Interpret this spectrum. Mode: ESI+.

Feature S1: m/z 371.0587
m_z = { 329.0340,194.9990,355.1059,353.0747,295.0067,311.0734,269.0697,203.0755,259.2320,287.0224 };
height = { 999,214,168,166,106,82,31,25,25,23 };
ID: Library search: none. Ranked ion formulas (unconfirmed): C14H15N2O8S+ 0.17. RT 5201 s.

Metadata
Organism or sample type: Mus musculus
MS platform: LTQ Orbitrap Velos
Preparation in this study: Lipid extraction from about 2x10^5 dendritic cells; LC-MS in positive ion mode on an LTQ Orbitrap Velos.
This injection: time: 4 h; method: lipidomics, positive mode, LTQ Orbitrap Velos; treatment: mock inoculum; material: dendritic cells
Title: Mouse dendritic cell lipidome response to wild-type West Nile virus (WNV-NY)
Tags: omics, proteomics, West Nile virus
